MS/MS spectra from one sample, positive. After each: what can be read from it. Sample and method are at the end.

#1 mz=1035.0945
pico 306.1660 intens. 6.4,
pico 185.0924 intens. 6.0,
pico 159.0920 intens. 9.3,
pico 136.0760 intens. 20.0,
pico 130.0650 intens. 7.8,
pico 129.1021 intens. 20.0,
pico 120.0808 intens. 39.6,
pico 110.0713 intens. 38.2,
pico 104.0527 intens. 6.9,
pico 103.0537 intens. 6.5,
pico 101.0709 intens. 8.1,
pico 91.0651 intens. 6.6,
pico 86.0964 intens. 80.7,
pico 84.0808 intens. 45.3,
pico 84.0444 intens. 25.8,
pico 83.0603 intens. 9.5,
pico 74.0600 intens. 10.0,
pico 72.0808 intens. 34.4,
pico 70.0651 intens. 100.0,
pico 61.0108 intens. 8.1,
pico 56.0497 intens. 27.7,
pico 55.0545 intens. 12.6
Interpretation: Small ions: 159.0920 C10H11N2+, 136.0760 C8H10NO+, 130.0650 C9H8N+, 110.0713 C5H8N3+, 103.0537 C8H7+, 101.0709 C4H9N2O+, 86.0964 C5H12N+, 84.0808 C5H10N+, 84.0444 C4H6NO+, 83.0603 C4H7N2+, 74.0600 C3H8NO+, 72.0808 C4H10N+, 70.0651 C4H8N+, 56.0497 C3H6N+, 55.0545 C4H7+. Commonly read as 136.0760 (tyrosine immonium), 110.0713 (histidine immonium), 86.0964 (leucine or isoleucine immonium), though other structures fit. No formula scored well. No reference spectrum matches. Elutes at 330 s.

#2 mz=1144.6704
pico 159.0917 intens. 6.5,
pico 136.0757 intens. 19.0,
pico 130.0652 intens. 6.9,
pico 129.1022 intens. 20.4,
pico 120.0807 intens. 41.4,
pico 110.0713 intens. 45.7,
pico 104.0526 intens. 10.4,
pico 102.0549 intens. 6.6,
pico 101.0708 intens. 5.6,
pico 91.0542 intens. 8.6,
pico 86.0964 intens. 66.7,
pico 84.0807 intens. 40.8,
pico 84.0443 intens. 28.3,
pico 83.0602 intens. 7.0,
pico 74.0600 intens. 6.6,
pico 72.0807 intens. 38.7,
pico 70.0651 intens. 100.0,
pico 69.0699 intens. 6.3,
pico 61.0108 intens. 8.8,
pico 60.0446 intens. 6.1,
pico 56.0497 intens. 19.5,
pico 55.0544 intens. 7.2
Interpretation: Small ions: 159.0917 C10H11N2+, 136.0757 C8H10NO+, 130.0652 C9H8N+, 110.0713 C5H8N3+, 102.0549 C4H8NO2+, 101.0708 C4H9N2O+, 91.0542 C7H7+, 86.0964 C5H12N+, 84.0807 C5H10N+, 84.0443 C4H6NO+, 83.0602 C4H7N2+, 74.0600 C3H8NO+, 72.0807 C4H10N+, 70.0651 C4H8N+, 69.0699 C5H9+, 60.0446 C2H6NO+, 56.0497 C3H6N+, 55.0544 C4H7+. Commonly read as 136.0757 (tyrosine immonium), 110.0713 (histidine immonium), 86.0964 (leucine or isoleucine immonium), though other structures fit. No formula scored well. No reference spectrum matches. Elutes at 331 s.

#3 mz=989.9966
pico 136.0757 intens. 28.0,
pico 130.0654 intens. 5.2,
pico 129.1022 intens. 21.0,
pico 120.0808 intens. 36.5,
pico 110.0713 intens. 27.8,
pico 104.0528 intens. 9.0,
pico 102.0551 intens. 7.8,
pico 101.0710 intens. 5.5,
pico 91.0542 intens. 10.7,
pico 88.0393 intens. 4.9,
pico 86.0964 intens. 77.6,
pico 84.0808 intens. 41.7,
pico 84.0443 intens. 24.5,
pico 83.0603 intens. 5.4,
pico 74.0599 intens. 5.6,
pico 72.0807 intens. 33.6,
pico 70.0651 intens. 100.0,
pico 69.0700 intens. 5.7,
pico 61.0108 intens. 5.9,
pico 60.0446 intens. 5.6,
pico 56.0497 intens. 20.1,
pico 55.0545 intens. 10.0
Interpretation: Small ions: 136.0757 C8H10NO+, 130.0654 C9H8N+, 110.0713 C5H8N3+, 102.0551 C4H8NO2+, 101.0710 C4H9N2O+, 91.0542 C7H7+, 86.0964 C5H12N+, 84.0808 C5H10N+, 84.0443 C4H6NO+, 83.0603 C4H7N2+, 74.0599 C3H8NO+, 72.0807 C4H10N+, 70.0651 C4H8N+, 69.0700 C5H9+, 60.0446 C2H6NO+, 56.0497 C3H6N+, 55.0545 C4H7+. Commonly read as 136.0757 (tyrosine immonium), 110.0713 (histidine immonium), 86.0964 (leucine or isoleucine immonium), though other structures fit. No formula scored well. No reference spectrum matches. Elutes at 331 s.

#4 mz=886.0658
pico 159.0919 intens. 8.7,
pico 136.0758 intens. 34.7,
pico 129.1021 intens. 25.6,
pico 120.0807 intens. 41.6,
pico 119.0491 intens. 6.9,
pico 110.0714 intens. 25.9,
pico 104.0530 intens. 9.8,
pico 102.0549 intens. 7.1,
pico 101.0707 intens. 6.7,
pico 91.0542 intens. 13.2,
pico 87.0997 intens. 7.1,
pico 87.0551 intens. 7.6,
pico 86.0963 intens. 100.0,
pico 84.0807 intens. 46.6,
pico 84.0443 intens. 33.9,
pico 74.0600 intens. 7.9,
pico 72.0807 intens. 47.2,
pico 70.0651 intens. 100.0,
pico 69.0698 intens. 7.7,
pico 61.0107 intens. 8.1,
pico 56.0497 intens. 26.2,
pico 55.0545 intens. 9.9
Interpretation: Small ions: 159.0919 C10H11N2+, 136.0758 C8H10NO+, 110.0714 C5H8N3+, 102.0549 C4H8NO2+, 101.0707 C4H9N2O+, 91.0542 C7H7+, 87.0551 C3H7N2O+, 86.0963 C5H12N+, 84.0807 C5H10N+, 84.0443 C4H6NO+, 74.0600 C3H8NO+, 72.0807 C4H10N+, 70.0651 C4H8N+, 69.0698 C5H9+, 56.0497 C3H6N+, 55.0545 C4H7+. Commonly read as 136.0758 (tyrosine immonium), 110.0714 (histidine immonium), 86.0963 (leucine or isoleucine immonium), though other structures fit. No formula scored well. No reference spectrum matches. Elutes at 331 s.

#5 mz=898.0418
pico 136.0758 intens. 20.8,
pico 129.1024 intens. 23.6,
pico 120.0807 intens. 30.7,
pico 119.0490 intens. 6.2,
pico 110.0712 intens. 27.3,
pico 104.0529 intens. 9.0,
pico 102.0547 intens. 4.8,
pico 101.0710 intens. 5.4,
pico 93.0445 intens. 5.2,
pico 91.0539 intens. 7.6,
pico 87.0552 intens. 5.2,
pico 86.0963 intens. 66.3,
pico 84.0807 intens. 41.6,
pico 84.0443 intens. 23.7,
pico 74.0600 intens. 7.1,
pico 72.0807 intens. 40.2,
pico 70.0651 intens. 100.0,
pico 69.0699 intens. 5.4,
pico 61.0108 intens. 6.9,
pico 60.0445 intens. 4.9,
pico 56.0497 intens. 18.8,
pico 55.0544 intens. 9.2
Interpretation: Small ions: 136.0758 C8H10NO+, 110.0712 C5H8N3+, 101.0710 C4H9N2O+, 93.0445 C5H5N2+, 91.0539 C7H7+, 87.0552 C3H7N2O+, 86.0963 C5H12N+, 84.0807 C5H10N+, 84.0443 C4H6NO+, 74.0600 C3H8NO+, 72.0807 C4H10N+, 70.0651 C4H8N+, 69.0699 C5H9+, 56.0497 C3H6N+, 55.0544 C4H7+. Commonly read as 136.0758 (tyrosine immonium), 110.0712 (histidine immonium), 86.0963 (leucine or isoleucine immonium), though other structures fit. No formula scored well. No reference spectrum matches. Elutes at 332 s.

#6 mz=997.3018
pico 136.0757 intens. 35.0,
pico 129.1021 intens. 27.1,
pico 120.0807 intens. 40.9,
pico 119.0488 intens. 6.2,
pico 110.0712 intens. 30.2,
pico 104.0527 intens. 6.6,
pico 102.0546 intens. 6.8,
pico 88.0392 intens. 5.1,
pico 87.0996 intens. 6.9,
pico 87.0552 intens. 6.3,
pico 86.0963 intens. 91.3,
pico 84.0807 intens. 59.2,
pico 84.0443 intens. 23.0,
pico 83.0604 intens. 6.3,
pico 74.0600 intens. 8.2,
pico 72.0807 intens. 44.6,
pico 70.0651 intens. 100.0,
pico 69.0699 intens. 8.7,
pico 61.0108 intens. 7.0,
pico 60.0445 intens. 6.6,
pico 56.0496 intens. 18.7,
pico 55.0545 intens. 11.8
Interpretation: Small ions: 136.0757 C8H10NO+, 110.0712 C5H8N3+, 102.0546 C4H8NO2+, 88.0392 C3H6NO2+, 87.0552 C3H7N2O+, 86.0963 C5H12N+, 84.0807 C5H10N+, 84.0443 C4H6NO+, 83.0604 C4H7N2+, 74.0600 C3H8NO+, 72.0807 C4H10N+, 70.0651 C4H8N+, 69.0699 C5H9+, 60.0445 C2H6NO+, 56.0496 C3H6N+, 55.0545 C4H7+. Commonly read as 136.0757 (tyrosine immonium), 110.0712 (histidine immonium), 86.0963 (leucine or isoleucine immonium), though other structures fit. No formula scored well. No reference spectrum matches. Elutes at 332 s.

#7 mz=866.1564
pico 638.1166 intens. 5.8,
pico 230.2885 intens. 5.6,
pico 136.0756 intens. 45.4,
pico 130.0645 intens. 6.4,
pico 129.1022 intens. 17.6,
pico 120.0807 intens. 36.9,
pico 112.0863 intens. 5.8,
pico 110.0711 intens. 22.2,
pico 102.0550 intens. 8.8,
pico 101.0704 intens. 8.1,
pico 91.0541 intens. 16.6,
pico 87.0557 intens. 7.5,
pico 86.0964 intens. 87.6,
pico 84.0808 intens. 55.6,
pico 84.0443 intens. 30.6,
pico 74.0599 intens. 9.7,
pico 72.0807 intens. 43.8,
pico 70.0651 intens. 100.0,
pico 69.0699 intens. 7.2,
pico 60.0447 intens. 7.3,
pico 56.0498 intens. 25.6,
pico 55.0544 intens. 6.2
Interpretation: Small ions: 136.0756 C8H10NO+, 130.0645 C9H8N+, 112.0863 C5H10N3+, 110.0711 C5H8N3+, 102.0550 C4H8NO2+, 101.0704 C4H9N2O+, 91.0541 C7H7+, 87.0557 C3H7N2O+, 86.0964 C5H12N+, 84.0808 C5H10N+, 84.0443 C4H6NO+, 74.0599 C3H8NO+, 72.0807 C4H10N+, 70.0651 C4H8N+, 69.0699 C5H9+, 60.0447 C2H6NO+, 56.0498 C3H6N+, 55.0544 C4H7+. Commonly read as 136.0756 (tyrosine immonium), 110.0711 (histidine immonium), 91.0541 (benzyl or tropylium), though other structures fit. No formula scored well. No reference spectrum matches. Elutes at 332 s.

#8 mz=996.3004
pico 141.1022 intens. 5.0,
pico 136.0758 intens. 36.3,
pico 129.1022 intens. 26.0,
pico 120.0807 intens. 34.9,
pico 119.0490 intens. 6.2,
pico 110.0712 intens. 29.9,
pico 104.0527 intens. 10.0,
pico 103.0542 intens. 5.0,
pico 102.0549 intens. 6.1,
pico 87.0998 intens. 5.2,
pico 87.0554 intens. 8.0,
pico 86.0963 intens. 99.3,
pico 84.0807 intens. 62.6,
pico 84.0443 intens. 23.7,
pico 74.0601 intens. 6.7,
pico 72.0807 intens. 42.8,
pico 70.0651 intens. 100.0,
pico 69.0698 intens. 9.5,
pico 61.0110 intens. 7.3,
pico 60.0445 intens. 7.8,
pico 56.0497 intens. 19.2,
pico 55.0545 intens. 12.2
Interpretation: Small ions: 141.1022 C7H13N2O+, 136.0758 C8H10NO+, 110.0712 C5H8N3+, 102.0549 C4H8NO2+, 87.0554 C3H7N2O+, 86.0963 C5H12N+, 84.0807 C5H10N+, 84.0443 C4H6NO+, 74.0601 C3H8NO+, 72.0807 C4H10N+, 70.0651 C4H8N+, 69.0698 C5H9+, 60.0445 C2H6NO+, 56.0497 C3H6N+, 55.0545 C4H7+. Commonly read as 136.0758 (tyrosine immonium), 110.0712 (histidine immonium), 86.0963 (leucine or isoleucine immonium), though other structures fit. No formula scored well. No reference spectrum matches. Elutes at 333 s.

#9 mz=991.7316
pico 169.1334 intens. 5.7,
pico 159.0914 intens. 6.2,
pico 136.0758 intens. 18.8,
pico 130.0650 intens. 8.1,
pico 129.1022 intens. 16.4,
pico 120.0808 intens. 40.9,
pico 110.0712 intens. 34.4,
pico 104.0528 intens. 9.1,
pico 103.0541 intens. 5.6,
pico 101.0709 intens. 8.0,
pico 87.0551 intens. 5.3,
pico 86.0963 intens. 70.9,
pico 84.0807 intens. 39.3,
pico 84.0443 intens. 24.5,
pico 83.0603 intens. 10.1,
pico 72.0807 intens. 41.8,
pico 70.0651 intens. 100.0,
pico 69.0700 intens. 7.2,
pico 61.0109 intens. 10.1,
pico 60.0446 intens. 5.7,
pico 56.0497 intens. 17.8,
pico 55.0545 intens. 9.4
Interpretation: Small ions: 169.1334 C9H17N2O+, 159.0914 C10H11N2+, 136.0758 C8H10NO+, 130.0650 C9H8N+, 110.0712 C5H8N3+, 103.0541 C8H7+, 101.0709 C4H9N2O+, 87.0551 C3H7N2O+, 86.0963 C5H12N+, 84.0807 C5H10N+, 84.0443 C4H6NO+, 83.0603 C4H7N2+, 72.0807 C4H10N+, 70.0651 C4H8N+, 69.0700 C5H9+, 60.0446 C2H6NO+, 56.0497 C3H6N+, 55.0545 C4H7+. Commonly read as 136.0758 (tyrosine immonium), 110.0712 (histidine immonium), 86.0963 (leucine or isoleucine immonium), though other structures fit. No formula scored well. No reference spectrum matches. Elutes at 333 s.

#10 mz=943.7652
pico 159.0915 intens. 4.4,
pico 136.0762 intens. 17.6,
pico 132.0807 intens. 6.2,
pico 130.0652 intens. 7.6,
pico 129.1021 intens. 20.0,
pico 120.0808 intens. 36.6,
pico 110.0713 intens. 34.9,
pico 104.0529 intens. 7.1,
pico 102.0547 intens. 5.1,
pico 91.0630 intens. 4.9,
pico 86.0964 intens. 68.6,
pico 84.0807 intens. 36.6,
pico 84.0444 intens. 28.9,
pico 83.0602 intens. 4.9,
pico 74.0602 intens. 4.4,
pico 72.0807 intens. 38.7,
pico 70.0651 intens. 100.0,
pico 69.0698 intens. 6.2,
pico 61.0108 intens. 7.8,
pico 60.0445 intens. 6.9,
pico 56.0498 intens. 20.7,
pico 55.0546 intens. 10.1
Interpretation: Small ions: 136.0762 C8H10NO+, 132.0807 C9H10N+, 130.0652 C9H8N+, 110.0713 C5H8N3+, 102.0547 C4H8NO2+, 86.0964 C5H12N+, 84.0807 C5H10N+, 84.0444 C4H6NO+, 72.0807 C4H10N+, 70.0651 C4H8N+, 69.0698 C5H9+, 60.0445 C2H6NO+, 56.0498 C3H6N+, 55.0546 C4H7+. Commonly read as 136.0762 (tyrosine immonium), 110.0713 (histidine immonium), 86.0964 (leucine or isoleucine immonium), though other structures fit. No formula scored well. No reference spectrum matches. Elutes at 333 s.

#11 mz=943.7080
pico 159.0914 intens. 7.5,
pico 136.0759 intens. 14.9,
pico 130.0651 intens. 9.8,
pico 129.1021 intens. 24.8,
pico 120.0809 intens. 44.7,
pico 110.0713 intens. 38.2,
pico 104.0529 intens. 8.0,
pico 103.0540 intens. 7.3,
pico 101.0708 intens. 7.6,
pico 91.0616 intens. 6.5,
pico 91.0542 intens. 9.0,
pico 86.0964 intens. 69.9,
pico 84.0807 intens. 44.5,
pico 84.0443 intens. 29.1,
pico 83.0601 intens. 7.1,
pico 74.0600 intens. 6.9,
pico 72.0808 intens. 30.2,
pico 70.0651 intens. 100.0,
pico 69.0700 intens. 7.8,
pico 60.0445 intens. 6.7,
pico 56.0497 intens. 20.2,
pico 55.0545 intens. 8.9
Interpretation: Small ions: 159.0914 C10H11N2+, 136.0759 C8H10NO+, 130.0651 C9H8N+, 110.0713 C5H8N3+, 103.0540 C8H7+, 101.0708 C4H9N2O+, 91.0542 C7H7+, 86.0964 C5H12N+, 84.0807 C5H10N+, 84.0443 C4H6NO+, 83.0601 C4H7N2+, 74.0600 C3H8NO+, 72.0808 C4H10N+, 70.0651 C4H8N+, 69.0700 C5H9+, 60.0445 C2H6NO+, 56.0497 C3H6N+, 55.0545 C4H7+. Commonly read as 110.0713 (histidine immonium), 86.0964 (leucine or isoleucine immonium), 84.0807 (lysine or pipecolate immonium), though other structures fit. No formula scored well. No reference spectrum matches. Elutes at 334 s.

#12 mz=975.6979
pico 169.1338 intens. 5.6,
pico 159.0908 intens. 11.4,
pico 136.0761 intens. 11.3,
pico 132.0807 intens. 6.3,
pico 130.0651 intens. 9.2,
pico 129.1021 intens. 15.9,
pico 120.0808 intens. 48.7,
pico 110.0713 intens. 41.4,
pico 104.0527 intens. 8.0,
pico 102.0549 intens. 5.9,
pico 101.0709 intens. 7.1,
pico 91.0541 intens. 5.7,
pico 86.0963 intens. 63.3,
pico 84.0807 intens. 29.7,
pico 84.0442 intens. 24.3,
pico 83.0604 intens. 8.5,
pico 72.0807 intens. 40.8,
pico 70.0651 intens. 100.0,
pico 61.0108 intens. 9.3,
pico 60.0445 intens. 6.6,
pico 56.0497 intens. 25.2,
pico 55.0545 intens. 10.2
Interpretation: Small ions: 169.1338 C9H17N2O+, 136.0761 C8H10NO+, 132.0807 C9H10N+, 130.0651 C9H8N+, 110.0713 C5H8N3+, 102.0549 C4H8NO2+, 101.0709 C4H9N2O+, 91.0541 C7H7+, 86.0963 C5H12N+, 84.0807 C5H10N+, 84.0442 C4H6NO+, 83.0604 C4H7N2+, 72.0807 C4H10N+, 70.0651 C4H8N+, 60.0445 C2H6NO+, 56.0497 C3H6N+, 55.0545 C4H7+. Commonly read as 110.0713 (histidine immonium), 86.0963 (leucine or isoleucine immonium), 84.0807 (lysine or pipecolate immonium), though other structures fit. No formula scored well. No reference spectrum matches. Elutes at 335 s.

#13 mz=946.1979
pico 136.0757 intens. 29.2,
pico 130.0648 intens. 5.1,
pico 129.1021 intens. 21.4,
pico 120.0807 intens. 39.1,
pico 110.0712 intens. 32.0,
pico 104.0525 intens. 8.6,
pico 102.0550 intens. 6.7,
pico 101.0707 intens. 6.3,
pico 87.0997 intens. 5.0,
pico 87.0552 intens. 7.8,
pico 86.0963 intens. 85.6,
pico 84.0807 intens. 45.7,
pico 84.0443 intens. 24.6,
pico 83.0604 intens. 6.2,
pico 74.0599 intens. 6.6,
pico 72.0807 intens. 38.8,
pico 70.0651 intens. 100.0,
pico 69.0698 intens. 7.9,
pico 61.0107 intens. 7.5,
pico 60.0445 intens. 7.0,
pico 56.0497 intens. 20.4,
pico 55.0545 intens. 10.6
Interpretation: Small ions: 136.0757 C8H10NO+, 130.0648 C9H8N+, 110.0712 C5H8N3+, 102.0550 C4H8NO2+, 101.0707 C4H9N2O+, 87.0552 C3H7N2O+, 86.0963 C5H12N+, 84.0807 C5H10N+, 84.0443 C4H6NO+, 83.0604 C4H7N2+, 74.0599 C3H8NO+, 72.0807 C4H10N+, 70.0651 C4H8N+, 69.0698 C5H9+, 60.0445 C2H6NO+, 56.0497 C3H6N+, 55.0545 C4H7+. Commonly read as 136.0757 (tyrosine immonium), 110.0712 (histidine immonium), 86.0963 (leucine or isoleucine immonium), though other structures fit. No formula scored well. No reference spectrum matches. Elutes at 335 s.

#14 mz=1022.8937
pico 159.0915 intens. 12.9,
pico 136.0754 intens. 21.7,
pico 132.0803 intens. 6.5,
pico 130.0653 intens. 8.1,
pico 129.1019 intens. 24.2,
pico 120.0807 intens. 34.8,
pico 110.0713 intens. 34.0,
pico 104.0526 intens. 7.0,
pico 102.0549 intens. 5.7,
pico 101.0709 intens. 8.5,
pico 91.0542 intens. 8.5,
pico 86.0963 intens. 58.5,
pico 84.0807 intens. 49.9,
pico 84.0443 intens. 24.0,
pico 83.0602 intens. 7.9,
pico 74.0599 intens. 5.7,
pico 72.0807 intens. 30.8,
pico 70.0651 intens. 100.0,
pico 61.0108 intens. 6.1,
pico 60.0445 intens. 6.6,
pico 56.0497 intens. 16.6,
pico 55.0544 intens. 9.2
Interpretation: Small ions: 159.0915 C10H11N2+, 136.0754 C8H10NO+, 132.0803 C9H10N+, 130.0653 C9H8N+, 110.0713 C5H8N3+, 102.0549 C4H8NO2+, 101.0709 C4H9N2O+, 91.0542 C7H7+, 86.0963 C5H12N+, 84.0807 C5H10N+, 84.0443 C4H6NO+, 83.0602 C4H7N2+, 74.0599 C3H8NO+, 72.0807 C4H10N+, 70.0651 C4H8N+, 60.0445 C2H6NO+, 56.0497 C3H6N+, 55.0544 C4H7+. Commonly read as 136.0754 (tyrosine immonium), 110.0713 (histidine immonium), 86.0963 (leucine or isoleucine immonium), though other structures fit. No formula scored well. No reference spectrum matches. Elutes at 336 s.

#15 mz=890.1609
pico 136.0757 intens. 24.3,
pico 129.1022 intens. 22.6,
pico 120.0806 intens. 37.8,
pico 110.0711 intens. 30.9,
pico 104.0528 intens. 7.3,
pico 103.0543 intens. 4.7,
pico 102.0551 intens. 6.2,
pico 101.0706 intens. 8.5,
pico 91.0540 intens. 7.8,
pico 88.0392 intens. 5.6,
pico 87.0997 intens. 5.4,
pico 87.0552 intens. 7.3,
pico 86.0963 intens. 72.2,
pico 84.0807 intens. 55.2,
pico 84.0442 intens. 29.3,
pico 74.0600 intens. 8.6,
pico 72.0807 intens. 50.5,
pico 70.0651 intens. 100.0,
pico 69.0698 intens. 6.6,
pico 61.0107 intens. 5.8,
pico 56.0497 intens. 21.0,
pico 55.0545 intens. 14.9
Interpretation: Small ions: 136.0757 C8H10NO+, 110.0711 C5H8N3+, 102.0551 C4H8NO2+, 101.0706 C4H9N2O+, 91.0540 C7H7+, 88.0392 C3H6NO2+, 87.0552 C3H7N2O+, 86.0963 C5H12N+, 84.0807 C5H10N+, 84.0442 C4H6NO+, 74.0600 C3H8NO+, 72.0807 C4H10N+, 70.0651 C4H8N+, 69.0698 C5H9+, 56.0497 C3H6N+, 55.0545 C4H7+. Commonly read as 136.0757 (tyrosine immonium), 110.0711 (histidine immonium), 86.0963 (leucine or isoleucine immonium), though other structures fit. No formula scored well. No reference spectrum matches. Elutes at 336 s.

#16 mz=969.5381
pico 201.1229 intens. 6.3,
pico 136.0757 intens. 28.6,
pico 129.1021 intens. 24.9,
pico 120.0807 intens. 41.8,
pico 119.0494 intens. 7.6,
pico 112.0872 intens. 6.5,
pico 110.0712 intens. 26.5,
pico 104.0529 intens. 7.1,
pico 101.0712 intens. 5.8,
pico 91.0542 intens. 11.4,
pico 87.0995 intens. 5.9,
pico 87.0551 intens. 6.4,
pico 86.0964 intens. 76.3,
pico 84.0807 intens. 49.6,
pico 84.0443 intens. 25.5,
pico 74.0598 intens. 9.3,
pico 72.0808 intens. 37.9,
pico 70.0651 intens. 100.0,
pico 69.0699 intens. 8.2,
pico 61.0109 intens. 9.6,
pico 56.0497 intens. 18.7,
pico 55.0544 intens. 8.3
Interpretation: Small ions: 136.0757 C8H10NO+, 110.0712 C5H8N3+, 101.0712 C4H9N2O+, 91.0542 C7H7+, 87.0551 C3H7N2O+, 86.0964 C5H12N+, 84.0807 C5H10N+, 84.0443 C4H6NO+, 74.0598 C3H8NO+, 72.0808 C4H10N+, 70.0651 C4H8N+, 69.0699 C5H9+, 56.0497 C3H6N+, 55.0544 C4H7+. Commonly read as 136.0757 (tyrosine immonium), 110.0712 (histidine immonium), 86.0964 (leucine or isoleucine immonium), though other structures fit. No formula scored well. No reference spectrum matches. Elutes at 337 s.

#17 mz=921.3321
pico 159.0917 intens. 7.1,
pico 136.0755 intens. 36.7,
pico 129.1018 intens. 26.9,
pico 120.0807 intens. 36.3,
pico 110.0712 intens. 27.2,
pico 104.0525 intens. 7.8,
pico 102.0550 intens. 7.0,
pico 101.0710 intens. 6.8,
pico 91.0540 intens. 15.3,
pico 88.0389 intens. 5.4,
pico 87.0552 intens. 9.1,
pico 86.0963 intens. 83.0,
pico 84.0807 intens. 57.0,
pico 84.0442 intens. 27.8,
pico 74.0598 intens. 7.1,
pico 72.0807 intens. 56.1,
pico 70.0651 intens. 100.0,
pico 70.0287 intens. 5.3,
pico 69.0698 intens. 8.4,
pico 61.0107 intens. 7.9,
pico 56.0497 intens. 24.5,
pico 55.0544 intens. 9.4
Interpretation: Small ions: 159.0917 C10H11N2+, 136.0755 C8H10NO+, 110.0712 C5H8N3+, 102.0550 C4H8NO2+, 101.0710 C4H9N2O+, 91.0540 C7H7+, 88.0389 C3H6NO2+, 87.0552 C3H7N2O+, 86.0963 C5H12N+, 84.0807 C5H10N+, 84.0442 C4H6NO+, 74.0598 C3H8NO+, 72.0807 C4H10N+, 70.0651 C4H8N+, 70.0287 C3H4NO+, 69.0698 C5H9+, 56.0497 C3H6N+, 55.0544 C4H7+. Commonly read as 136.0755 (tyrosine immonium), 110.0712 (histidine immonium), 91.0540 (benzyl or tropylium), though other structures fit. No formula scored well. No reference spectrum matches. Elutes at 338 s.

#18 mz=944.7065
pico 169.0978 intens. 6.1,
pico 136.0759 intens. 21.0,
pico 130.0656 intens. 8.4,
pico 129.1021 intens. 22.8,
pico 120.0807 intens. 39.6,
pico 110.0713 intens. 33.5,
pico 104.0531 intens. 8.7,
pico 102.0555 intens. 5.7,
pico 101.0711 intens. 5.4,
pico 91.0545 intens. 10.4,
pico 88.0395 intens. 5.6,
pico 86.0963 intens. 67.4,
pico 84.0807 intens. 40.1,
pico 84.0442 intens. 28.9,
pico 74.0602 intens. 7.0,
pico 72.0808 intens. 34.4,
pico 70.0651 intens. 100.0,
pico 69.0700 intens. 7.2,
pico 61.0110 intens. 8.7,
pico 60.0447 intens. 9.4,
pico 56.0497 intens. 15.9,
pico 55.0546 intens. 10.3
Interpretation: Small ions: 136.0759 C8H10NO+, 130.0656 C9H8N+, 110.0713 C5H8N3+, 102.0555 C4H8NO2+, 101.0711 C4H9N2O+, 91.0545 C7H7+, 88.0395 C3H6NO2+, 86.0963 C5H12N+, 84.0807 C5H10N+, 84.0442 C4H6NO+, 74.0602 C3H8NO+, 72.0808 C4H10N+, 70.0651 C4H8N+, 69.0700 C5H9+, 60.0447 C2H6NO+, 56.0497 C3H6N+, 55.0546 C4H7+. Commonly read as 136.0759 (tyrosine immonium), 110.0713 (histidine immonium), 86.0963 (leucine or isoleucine immonium), though other structures fit. No formula scored well. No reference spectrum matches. Elutes at 338 s.

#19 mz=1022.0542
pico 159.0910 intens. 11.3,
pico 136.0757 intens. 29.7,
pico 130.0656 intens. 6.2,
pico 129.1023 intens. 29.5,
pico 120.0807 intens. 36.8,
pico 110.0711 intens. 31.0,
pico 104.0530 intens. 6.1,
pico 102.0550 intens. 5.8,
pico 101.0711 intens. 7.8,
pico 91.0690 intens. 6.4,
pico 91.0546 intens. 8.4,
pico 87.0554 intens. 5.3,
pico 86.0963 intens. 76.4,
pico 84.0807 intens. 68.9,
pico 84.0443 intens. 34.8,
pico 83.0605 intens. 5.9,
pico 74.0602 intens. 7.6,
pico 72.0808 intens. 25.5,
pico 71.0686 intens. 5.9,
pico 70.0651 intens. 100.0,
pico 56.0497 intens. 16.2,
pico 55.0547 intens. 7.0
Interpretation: Small ions: 159.0910 C10H11N2+, 136.0757 C8H10NO+, 130.0656 C9H8N+, 110.0711 C5H8N3+, 102.0550 C4H8NO2+, 101.0711 C4H9N2O+, 91.0546 C7H7+, 87.0554 C3H7N2O+, 86.0963 C5H12N+, 84.0807 C5H10N+, 84.0443 C4H6NO+, 83.0605 C4H7N2+, 74.0602 C3H8NO+, 72.0808 C4H10N+, 70.0651 C4H8N+, 56.0497 C3H6N+, 55.0547 C4H7+. Commonly read as 136.0757 (tyrosine immonium), 110.0711 (histidine immonium), 86.0963 (leucine or isoleucine immonium), though other structures fit. No formula scored well. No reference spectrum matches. Elutes at 338 s.

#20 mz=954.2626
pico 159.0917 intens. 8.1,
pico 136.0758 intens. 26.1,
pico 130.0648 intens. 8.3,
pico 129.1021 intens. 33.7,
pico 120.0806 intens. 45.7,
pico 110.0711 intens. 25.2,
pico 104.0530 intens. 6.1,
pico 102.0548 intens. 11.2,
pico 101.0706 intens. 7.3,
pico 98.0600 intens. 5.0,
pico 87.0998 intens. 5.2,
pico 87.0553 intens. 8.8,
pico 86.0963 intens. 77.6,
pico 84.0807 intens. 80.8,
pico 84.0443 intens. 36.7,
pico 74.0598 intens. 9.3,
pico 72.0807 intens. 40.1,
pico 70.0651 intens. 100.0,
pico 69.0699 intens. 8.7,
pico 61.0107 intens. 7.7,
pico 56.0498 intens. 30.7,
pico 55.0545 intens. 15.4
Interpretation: Small ions: 159.0917 C10H11N2+, 136.0758 C8H10NO+, 130.0648 C9H8N+, 110.0711 C5H8N3+, 102.0548 C4H8NO2+, 101.0706 C4H9N2O+, 98.0600 C5H8NO+, 87.0553 C3H7N2O+, 86.0963 C5H12N+, 84.0807 C5H10N+, 84.0443 C4H6NO+, 74.0598 C3H8NO+, 72.0807 C4H10N+, 70.0651 C4H8N+, 69.0699 C5H9+, 56.0498 C3H6N+, 55.0545 C4H7+. Commonly read as 136.0758 (tyrosine immonium), 110.0711 (histidine immonium), 86.0963 (leucine or isoleucine immonium), though other structures fit. No formula scored well. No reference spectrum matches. Elutes at 340 s.

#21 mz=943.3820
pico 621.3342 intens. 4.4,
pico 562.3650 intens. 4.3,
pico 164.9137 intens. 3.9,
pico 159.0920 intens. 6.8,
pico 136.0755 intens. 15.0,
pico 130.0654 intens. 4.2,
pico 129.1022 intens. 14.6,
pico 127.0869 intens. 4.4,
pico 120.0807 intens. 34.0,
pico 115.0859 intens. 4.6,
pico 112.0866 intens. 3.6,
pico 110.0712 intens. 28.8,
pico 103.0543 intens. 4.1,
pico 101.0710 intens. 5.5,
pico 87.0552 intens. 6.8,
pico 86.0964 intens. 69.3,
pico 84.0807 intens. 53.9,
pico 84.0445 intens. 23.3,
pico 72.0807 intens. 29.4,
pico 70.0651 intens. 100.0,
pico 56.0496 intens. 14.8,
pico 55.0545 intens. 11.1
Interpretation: Small ions: 159.0920 C10H11N2+, 136.0755 C8H10NO+, 110.0712 C5H8N3+, 101.0710 C4H9N2O+, 87.0552 C3H7N2O+, 86.0964 C5H12N+, 84.0807 C5H10N+, 84.0445 C4H6NO+, 72.0807 C4H10N+, 70.0651 C4H8N+, 56.0496 C3H6N+, 55.0545 C4H7+. Commonly read as 136.0755 (tyrosine immonium), 110.0712 (histidine immonium), 86.0964 (leucine or isoleucine immonium), though other structures fit. No formula scored well. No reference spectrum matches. Elutes at 342 s.

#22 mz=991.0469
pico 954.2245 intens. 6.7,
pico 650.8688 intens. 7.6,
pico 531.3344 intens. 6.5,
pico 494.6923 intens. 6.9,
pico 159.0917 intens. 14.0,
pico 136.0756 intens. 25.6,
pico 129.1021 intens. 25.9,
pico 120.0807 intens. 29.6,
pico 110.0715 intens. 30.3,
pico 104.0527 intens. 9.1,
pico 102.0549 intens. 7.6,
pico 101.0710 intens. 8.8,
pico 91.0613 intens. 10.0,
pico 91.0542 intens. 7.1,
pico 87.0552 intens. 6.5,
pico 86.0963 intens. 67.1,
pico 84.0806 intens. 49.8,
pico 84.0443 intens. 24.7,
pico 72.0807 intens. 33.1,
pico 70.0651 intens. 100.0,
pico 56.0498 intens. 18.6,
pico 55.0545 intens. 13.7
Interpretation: Small ions: 159.0917 C10H11N2+, 136.0756 C8H10NO+, 102.0549 C4H8NO2+, 101.0710 C4H9N2O+, 91.0542 C7H7+, 87.0552 C3H7N2O+, 86.0963 C5H12N+, 84.0806 C5H10N+, 84.0443 C4H6NO+, 72.0807 C4H10N+, 70.0651 C4H8N+, 56.0498 C3H6N+, 55.0545 C4H7+. Commonly read as 136.0756 (tyrosine immonium), 86.0963 (leucine or isoleucine immonium), 84.0806 (lysine or pipecolate immonium), though other structures fit. No formula scored well. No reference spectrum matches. Elutes at 343 s.

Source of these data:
Source: Mus musculus
Mass spectrometer: Q Exactive
Preparation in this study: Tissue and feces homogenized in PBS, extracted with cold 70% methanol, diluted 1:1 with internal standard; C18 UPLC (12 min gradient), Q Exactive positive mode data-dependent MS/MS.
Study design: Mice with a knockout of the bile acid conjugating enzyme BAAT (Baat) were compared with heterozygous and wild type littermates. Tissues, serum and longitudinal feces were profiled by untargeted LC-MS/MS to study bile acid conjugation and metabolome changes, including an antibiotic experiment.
Extract: 70% methanol
Genotype: Baat knockout
Material: liver
Data set: BAAT knockout mouse metabolome
MassIVE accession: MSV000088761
